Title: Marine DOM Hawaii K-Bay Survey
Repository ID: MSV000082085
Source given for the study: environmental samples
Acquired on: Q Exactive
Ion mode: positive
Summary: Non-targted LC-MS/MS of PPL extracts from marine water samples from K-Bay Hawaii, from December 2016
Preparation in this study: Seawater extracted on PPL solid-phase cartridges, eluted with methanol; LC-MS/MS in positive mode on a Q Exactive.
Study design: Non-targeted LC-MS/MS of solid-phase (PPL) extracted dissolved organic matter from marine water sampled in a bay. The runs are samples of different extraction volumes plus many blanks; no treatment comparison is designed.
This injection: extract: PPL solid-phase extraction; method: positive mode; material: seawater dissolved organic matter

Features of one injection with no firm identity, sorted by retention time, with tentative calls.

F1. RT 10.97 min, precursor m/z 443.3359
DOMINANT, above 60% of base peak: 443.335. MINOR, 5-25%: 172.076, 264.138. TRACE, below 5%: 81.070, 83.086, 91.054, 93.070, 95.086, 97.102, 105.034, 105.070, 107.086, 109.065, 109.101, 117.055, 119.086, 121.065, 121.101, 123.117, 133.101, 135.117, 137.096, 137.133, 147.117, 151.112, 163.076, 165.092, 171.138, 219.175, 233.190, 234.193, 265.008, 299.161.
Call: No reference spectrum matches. No formula scored well. Fragments with one fitting formula: 151.112 C10H15O+, 147.117 C11H15+, 137.133 C10H17+, 135.117 C10H15+, 133.101 C10H13+, 123.117 C9H15+, 121.101 C9H13+, 121.065 C8H9O+, 119.086 C9H11+, 117.055 C5H9O3+, 109.101 C8H13+, 107.086 C8H11+, 105.070 C8H9+, 97.102 C7H13+, 95.086 C7H11+, 93.070 C7H9+, 91.054 C7H7+, 83.086 C6H11+, 81.070 C6H9+.

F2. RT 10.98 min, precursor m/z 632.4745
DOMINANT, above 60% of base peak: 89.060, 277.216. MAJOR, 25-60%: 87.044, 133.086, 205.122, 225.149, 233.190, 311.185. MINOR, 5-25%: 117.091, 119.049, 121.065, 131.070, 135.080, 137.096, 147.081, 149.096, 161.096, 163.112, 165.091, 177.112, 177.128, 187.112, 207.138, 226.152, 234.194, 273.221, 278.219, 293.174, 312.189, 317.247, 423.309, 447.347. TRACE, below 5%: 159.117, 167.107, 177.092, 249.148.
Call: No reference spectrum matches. No formula scored well. Fragments with one fitting formula: 89.060 C4H9O2+, 87.044 C4H7O2+. Possible markers: 89.060 (polyethylene glycol unit).

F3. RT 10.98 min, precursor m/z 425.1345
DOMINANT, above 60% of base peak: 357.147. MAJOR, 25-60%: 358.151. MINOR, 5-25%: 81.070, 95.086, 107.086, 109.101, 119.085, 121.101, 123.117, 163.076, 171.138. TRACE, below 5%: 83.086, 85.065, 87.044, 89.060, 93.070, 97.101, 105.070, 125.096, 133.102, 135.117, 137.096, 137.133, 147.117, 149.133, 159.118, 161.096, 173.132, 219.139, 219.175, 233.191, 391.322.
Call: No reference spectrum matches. No formula scored well. Fragments with one fitting formula: 123.117 C9H15+, 121.101 C9H13+, 119.085 C9H11+, 109.101 C8H13+, 107.086 C8H11+, 95.086 C7H11+, 81.070 C6H9+.

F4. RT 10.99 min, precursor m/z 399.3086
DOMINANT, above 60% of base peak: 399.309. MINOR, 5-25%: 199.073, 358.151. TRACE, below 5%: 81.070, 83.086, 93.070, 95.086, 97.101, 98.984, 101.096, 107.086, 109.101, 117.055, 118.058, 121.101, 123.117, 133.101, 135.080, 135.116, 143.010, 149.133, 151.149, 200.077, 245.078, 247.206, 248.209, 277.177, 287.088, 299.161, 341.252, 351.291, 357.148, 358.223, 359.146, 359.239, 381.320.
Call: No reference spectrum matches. No formula scored well. Fragments with one fitting formula: 151.149 C11H19+, 149.133 C11H17+, 135.116 C10H15+, 133.101 C10H13+, 123.117 C9H15+, 121.101 C9H13+, 117.055 C5H9O3+, 109.101 C8H13+, 107.086 C8H11+, 97.101 C7H13+, 95.086 C7H11+, 93.070 C7H9+, 83.086 C6H11+, 81.070 C6H9+.

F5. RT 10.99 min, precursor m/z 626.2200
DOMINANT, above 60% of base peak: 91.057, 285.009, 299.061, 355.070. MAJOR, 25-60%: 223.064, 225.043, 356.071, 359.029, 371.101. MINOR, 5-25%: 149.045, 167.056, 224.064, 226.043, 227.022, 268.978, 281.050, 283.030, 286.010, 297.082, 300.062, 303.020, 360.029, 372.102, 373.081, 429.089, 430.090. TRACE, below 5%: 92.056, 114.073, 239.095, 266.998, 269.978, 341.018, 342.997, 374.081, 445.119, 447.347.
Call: Reads as siloxane background ion.

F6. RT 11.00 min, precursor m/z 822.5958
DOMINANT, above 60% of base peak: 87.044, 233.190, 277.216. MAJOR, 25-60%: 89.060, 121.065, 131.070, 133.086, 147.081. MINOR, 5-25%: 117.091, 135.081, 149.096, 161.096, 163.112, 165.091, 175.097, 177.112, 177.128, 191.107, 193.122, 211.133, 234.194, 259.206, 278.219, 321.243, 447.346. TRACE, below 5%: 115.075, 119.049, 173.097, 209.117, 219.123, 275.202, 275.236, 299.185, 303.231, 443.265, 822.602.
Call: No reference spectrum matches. No formula scored well. Fragments with one fitting formula: 89.060 C4H9O2+, 87.044 C4H7O2+. Possible markers: 89.060 (polyethylene glycol unit).

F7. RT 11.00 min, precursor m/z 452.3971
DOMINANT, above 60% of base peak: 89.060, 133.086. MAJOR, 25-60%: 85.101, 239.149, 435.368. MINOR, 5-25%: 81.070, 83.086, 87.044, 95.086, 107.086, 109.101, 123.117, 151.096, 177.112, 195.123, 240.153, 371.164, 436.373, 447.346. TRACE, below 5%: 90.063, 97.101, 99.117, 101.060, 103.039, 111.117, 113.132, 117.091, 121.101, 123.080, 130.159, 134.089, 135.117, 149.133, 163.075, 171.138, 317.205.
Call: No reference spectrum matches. No formula scored well. Fragments with one fitting formula: 123.117 C9H15+, 109.101 C8H13+, 107.086 C8H11+, 95.086 C7H11+, 89.060 C4H9O2+, 87.044 C4H7O2+, 85.101 C6H13+, 83.086 C6H11+, 81.070 C6H9+. Possible markers: 89.060 (polyethylene glycol unit).

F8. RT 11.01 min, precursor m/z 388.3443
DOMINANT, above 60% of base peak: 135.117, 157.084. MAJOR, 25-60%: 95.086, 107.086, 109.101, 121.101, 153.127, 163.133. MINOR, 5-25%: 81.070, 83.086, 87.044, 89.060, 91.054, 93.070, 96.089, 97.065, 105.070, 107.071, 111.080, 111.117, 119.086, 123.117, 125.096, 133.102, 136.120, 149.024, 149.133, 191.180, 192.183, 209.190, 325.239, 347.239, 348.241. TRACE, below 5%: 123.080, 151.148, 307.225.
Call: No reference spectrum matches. No formula scored well. Fragments with one fitting formula: 163.133 C8H19O3+, 149.133 C11H17+, 135.117 C10H15+, 133.102 C10H13+, 125.096 C8H13O+, 123.117 C9H15+, 121.101 C9H13+, 119.086 C9H11+, 111.117 C8H15+, 109.101 C8H13+, 107.086 C8H11+, 107.071 C4H11O3+, 105.070 C8H9+, 95.086 C7H11+, 93.070 C7H9+, 91.054 C7H7+, 89.060 C4H9O2+, 87.044 C4H7O2+, 83.086 C6H11+, 81.070 C6H9+. Possible markers: 89.060 (polyethylene glycol unit).

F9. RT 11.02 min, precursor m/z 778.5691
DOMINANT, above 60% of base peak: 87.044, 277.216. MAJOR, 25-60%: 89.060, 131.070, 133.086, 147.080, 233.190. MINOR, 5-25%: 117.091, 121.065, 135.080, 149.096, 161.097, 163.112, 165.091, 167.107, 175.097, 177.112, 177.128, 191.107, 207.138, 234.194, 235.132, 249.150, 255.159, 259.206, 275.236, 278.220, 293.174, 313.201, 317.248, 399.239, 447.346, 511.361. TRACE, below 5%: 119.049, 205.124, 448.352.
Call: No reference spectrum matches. No formula scored well. Fragments with one fitting formula: 117.091 C6H13O2+, 89.060 C4H9O2+, 87.044 C4H7O2+. Possible markers: 89.060 (polyethylene glycol unit).

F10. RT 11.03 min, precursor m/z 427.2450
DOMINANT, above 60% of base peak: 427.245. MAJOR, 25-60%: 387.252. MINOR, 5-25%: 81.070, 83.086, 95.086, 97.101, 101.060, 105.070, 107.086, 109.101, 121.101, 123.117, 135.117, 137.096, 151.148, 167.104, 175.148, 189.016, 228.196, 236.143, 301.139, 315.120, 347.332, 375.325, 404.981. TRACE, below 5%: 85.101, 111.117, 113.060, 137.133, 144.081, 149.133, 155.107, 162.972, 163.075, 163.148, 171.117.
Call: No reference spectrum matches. No formula scored well. Fragments with one fitting formula: 171.117 C13H15+, 163.148 C12H19+, 155.107 C9H15O2+, 151.148 C11H19+, 149.133 C11H17+, 144.081 C10H10N+, 137.133 C10H17+, 135.117 C10H15+, 123.117 C9H15+, 121.101 C9H13+, 111.117 C8H15+, 109.101 C8H13+, 107.086 C8H11+, 105.070 C8H9+, 97.101 C7H13+, 95.086 C7H11+, 85.101 C6H13+, 83.086 C6H11+, 81.070 C6H9+.

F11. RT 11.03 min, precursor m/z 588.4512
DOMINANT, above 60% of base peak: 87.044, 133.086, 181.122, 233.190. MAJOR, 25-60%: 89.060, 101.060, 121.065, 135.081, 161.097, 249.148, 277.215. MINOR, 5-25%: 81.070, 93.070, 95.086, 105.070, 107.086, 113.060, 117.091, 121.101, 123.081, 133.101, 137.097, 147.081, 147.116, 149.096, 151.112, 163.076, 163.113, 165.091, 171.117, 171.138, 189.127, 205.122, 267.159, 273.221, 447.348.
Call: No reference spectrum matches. No formula scored well. Fragments with one fitting formula: 171.117 C13H15+, 163.113 C11H15O+, 151.112 C10H15O+, 147.116 C11H15+, 137.097 C9H13O+, 133.101 C10H13+, 121.101 C9H13+, 107.086 C8H11+, 105.070 C8H9+, 95.086 C7H11+, 93.070 C7H9+, 89.060 C4H9O2+, 87.044 C4H7O2+, 81.070 C6H9+. Possible markers: 89.060 (polyethylene glycol unit).

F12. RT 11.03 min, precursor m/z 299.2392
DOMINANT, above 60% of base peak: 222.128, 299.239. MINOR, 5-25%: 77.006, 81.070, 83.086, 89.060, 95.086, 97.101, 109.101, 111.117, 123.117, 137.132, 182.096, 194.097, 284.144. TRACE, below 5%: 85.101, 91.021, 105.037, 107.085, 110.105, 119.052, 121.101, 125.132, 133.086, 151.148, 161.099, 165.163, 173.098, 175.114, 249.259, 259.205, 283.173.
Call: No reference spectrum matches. No formula scored well. Fragments with one fitting formula: 137.132 C10H17+, 125.132 C9H17+, 123.117 C9H15+, 111.117 C8H15+, 109.101 C8H13+, 97.101 C7H13+, 95.086 C7H11+, 89.060 C4H9O2+, 83.086 C6H11+, 81.070 C6H9+.

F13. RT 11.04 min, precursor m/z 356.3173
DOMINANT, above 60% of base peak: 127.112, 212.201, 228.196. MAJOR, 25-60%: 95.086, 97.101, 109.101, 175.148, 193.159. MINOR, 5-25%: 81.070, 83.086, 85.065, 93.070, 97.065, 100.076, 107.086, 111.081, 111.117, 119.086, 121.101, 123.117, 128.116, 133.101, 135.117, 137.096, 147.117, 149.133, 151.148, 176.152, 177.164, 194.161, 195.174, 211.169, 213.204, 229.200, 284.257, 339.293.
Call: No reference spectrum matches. No formula scored well. Fragments with one fitting formula: 151.148 C11H19+, 149.133 C11H17+, 147.117 C11H15+, 135.117 C10H15+, 133.101 C10H13+, 123.117 C9H15+, 121.101 C9H13+, 119.086 C9H11+, 111.117 C8H15+, 109.101 C8H13+, 107.086 C8H11+, 97.101 C7H13+, 95.086 C7H11+, 93.070 C7H9+, 83.086 C6H11+, 81.070 C6H9+.

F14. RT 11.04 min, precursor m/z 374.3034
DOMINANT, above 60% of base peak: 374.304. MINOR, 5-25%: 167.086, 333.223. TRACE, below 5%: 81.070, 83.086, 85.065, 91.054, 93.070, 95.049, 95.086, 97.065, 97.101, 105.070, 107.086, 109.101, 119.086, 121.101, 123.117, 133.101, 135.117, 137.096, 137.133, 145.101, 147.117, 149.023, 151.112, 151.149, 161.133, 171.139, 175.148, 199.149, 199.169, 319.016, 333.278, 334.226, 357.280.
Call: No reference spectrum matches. No formula scored well. Fragments with one fitting formula: 171.139 C10H19O2+, 161.133 C12H17+, 133.101 C10H13+, 123.117 C9H15+, 121.101 C9H13+, 119.086 C9H11+, 109.101 C8H13+, 107.086 C8H11+, 105.070 C8H9+, 95.086 C7H11+, 93.070 C7H9+, 91.054 C7H7+, 83.086 C6H11+, 81.070 C6H9+.

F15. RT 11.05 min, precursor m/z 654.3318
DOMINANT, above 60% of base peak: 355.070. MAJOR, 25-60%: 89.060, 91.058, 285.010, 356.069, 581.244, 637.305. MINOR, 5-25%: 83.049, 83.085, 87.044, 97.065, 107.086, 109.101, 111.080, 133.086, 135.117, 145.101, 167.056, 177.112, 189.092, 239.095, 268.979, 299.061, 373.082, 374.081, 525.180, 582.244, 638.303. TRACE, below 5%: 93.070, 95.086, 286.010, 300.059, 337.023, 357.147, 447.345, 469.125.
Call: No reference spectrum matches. No formula scored well. Fragments with one fitting formula: 145.101 C11H13+, 135.117 C10H15+, 109.101 C8H13+, 107.086 C8H11+, 97.065 C6H9O+, 89.060 C4H9O2+, 87.044 C4H7O2+, 83.085 C6H11+. Possible markers: 89.060 (polyethylene glycol unit).

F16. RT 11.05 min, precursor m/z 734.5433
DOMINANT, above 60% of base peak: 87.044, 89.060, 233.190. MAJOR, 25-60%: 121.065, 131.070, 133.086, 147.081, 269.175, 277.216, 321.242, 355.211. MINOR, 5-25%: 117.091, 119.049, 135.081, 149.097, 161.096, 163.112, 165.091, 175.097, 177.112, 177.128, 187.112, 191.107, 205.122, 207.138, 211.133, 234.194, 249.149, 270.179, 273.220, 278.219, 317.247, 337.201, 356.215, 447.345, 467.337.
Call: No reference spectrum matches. No formula scored well. Fragments with one fitting formula: 149.097 C10H13O+, 89.060 C4H9O2+, 87.044 C4H7O2+. Possible markers: 89.060 (polyethylene glycol unit).
